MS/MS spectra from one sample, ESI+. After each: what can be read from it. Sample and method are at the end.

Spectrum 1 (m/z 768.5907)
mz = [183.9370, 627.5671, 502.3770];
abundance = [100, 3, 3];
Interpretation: Best ion formula, uncertain: C44H83NO7P+. Much of the strong signal is not assigned to this ion. tR 1549 s.

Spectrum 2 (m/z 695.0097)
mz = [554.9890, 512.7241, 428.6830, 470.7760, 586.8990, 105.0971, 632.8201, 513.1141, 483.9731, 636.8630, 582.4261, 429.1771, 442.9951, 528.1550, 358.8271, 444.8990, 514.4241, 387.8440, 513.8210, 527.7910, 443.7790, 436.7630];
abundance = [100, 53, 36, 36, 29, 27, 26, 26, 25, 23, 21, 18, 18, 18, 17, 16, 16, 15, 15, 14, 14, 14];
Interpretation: Likely inorganic or metal-containing ion. Confidence 0.65. tR 1548 s.

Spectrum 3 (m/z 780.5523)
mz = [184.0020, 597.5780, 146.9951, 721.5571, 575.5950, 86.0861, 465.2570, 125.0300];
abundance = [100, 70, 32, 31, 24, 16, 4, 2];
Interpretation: Likely formula C42H80NO8P ([M+Na]+, ion C42H80NNaO8P+). Likely class: Glycerophospholipids. A better scan would help confirm this. Confidence 0.90. tR 1544 s.
Annotated peaks: 597.5780 C38H77O4+ (C4H3NNaO4P lost)

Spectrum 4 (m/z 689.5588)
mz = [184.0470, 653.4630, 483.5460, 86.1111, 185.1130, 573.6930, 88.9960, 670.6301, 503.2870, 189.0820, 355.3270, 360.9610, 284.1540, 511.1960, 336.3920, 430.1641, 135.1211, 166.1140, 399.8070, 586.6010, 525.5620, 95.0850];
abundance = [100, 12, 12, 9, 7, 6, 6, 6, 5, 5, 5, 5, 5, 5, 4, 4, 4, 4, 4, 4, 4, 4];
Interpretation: Best ion formula, uncertain: C38H78N2O6P+. tR 1554 s.

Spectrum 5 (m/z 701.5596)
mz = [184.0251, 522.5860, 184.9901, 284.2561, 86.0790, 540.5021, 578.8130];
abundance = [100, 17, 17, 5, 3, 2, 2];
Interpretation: The ion is C39H78N2O6P+. A better scan would help confirm this. tR 1545 s.

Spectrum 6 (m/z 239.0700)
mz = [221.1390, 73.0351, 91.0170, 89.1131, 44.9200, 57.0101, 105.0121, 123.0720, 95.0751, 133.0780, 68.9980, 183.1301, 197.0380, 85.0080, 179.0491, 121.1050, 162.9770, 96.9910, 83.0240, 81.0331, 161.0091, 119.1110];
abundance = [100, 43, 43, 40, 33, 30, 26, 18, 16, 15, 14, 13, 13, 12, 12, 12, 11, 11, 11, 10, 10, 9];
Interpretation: Losses from the precursor: C2H4O2 to 179.0491. tR 1550 s.

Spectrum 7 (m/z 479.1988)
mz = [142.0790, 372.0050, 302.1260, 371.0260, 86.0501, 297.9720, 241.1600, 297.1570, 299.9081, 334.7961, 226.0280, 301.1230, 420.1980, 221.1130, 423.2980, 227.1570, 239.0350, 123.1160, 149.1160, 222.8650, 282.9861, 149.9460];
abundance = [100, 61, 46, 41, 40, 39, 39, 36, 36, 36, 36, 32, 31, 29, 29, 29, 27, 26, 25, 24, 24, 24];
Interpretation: Unassigned. tR 1551 s.

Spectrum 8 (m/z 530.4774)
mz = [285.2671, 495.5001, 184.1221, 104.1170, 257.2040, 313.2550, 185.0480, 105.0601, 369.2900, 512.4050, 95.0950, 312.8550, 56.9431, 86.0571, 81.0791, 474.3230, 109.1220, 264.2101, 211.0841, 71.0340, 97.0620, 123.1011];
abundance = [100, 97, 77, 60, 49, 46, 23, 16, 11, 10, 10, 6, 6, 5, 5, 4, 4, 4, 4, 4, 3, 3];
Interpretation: The ion is C31H64NO5+. A better scan would help confirm this. Much of the strong signal is not assigned to this ion. tR 1555 s.

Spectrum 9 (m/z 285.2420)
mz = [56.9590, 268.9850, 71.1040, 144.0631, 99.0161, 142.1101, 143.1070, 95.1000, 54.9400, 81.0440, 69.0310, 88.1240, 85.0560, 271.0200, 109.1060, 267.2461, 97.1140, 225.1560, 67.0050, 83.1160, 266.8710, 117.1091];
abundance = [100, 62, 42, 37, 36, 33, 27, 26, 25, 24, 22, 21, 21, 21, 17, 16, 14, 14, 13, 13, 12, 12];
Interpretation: Unknown. tR 1554 s.

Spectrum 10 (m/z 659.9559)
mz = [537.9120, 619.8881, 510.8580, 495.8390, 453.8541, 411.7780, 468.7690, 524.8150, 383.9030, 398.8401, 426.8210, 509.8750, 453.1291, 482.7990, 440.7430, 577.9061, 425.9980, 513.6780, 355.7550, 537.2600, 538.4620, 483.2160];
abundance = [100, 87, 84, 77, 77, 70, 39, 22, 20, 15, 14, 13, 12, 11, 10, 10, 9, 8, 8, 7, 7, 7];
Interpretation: Likely inorganic or metal-containing ion. Confidence 0.65. tR 1549 s.

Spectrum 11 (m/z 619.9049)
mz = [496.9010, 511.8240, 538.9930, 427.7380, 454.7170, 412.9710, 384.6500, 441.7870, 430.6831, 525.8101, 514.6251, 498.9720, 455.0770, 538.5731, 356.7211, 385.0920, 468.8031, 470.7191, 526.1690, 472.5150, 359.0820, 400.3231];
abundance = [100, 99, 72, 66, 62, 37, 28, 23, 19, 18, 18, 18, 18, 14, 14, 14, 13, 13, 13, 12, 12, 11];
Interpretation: Likely inorganic or metal-containing ion. Confidence 0.65. tR 1553 s.

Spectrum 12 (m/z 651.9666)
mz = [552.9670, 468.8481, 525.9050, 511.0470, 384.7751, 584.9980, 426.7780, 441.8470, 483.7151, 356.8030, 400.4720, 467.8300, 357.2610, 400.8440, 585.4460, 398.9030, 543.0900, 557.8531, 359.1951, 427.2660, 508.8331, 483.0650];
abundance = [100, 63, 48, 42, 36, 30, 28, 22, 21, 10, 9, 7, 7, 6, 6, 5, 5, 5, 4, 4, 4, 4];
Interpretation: Likely inorganic or metal-containing ion. Confidence 0.65. tR 1552 s.

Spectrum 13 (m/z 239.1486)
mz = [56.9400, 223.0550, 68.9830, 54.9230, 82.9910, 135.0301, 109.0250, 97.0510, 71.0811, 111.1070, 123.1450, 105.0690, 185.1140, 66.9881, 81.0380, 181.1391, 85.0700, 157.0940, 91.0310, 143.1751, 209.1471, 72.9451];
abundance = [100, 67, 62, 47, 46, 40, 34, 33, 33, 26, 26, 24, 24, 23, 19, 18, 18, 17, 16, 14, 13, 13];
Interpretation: No annotation. tR 1545 s.

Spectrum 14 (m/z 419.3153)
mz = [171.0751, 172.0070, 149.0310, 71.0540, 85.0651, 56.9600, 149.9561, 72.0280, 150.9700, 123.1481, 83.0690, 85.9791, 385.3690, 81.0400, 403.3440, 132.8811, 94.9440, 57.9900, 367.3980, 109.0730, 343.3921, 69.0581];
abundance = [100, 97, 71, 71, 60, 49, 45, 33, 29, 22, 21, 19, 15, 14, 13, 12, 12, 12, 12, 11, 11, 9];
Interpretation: Best ion formula, uncertain: C26H43O4+. Much of the strong signal is not assigned to this ion. tR 1554 s.

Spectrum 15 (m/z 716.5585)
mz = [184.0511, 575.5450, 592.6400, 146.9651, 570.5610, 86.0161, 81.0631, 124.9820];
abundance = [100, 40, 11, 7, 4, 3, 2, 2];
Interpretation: Best ion formula, uncertain: C40H79NO7P+. Confidence 0.81. tR 1555 s.
Annotated peaks: 570.5610 C39H72NO+ (CH7O6P lost)

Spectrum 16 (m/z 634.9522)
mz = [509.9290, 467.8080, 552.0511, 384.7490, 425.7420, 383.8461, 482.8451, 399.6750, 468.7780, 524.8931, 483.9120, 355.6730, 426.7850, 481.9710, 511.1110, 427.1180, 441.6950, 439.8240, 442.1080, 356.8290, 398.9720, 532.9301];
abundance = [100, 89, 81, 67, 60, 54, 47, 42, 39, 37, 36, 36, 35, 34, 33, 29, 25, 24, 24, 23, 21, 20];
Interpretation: Likely inorganic or metal-containing ion. Confidence 0.65. tR 1551 s.

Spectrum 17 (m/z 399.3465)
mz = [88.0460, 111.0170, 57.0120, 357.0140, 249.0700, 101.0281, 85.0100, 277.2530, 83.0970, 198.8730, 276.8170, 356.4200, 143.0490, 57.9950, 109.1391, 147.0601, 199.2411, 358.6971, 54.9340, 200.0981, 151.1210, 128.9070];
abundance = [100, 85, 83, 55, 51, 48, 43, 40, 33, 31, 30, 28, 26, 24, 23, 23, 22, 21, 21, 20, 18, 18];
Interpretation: No annotation. tR 1545 s.

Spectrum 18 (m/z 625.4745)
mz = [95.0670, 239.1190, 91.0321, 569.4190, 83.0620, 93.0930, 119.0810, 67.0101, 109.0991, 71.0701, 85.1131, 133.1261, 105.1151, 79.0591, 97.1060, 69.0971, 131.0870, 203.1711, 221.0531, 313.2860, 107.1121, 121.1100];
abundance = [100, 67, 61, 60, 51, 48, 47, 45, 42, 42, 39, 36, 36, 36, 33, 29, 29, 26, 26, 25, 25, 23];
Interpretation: Unknown. tR 1548 s.

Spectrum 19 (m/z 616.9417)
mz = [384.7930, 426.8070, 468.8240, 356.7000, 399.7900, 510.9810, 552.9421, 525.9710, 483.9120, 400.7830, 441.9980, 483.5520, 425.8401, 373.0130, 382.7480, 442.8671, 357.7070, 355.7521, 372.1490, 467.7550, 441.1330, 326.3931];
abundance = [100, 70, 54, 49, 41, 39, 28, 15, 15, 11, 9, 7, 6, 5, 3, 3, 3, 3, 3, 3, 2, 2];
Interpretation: Likely inorganic or metal-containing ion. Confidence 0.65. tR 1552 s.

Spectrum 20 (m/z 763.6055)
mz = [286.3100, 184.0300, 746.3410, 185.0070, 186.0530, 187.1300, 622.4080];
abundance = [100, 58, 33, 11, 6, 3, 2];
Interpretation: A weak lead: PC 34:0, C42H84NO8P, [M+H]+. The selected precursor is its M+1 isotope peak. Confidence 0.61. tR 1544 s.

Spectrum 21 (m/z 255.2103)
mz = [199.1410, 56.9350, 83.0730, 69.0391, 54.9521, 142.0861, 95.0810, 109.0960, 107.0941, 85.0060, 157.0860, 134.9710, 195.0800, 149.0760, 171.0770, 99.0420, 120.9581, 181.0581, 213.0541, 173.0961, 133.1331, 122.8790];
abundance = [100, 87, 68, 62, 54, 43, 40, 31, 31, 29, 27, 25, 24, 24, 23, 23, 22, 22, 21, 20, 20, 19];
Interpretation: No confident match or formula. tR 1546 s.

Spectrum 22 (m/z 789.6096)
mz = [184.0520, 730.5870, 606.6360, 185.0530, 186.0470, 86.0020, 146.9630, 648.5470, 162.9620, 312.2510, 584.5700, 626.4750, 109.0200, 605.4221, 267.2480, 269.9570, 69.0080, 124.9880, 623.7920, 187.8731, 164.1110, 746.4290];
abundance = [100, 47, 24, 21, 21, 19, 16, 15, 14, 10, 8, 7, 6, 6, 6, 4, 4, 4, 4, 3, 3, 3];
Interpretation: Best ion formula, uncertain: C43H86N2O8P+. Another ion of the same compound would help confirm this. Confidence 0.63. tR 1549 s.
Annotated peaks: 648.5470 C40H75NO3P+ (C3H11NO5 lost); 626.4750 C32H69NO8P+ (C11H17N lost)

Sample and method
Organism: Homo sapiens
Acquired on: Orbitrap Eclipse
Study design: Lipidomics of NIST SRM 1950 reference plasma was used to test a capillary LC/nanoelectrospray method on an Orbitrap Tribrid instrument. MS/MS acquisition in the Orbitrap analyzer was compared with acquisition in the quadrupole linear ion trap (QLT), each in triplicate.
This injection: method: MS/MS in quadrupole linear ion trap; material: plasma (NIST SRM 1950 reference material)
Study: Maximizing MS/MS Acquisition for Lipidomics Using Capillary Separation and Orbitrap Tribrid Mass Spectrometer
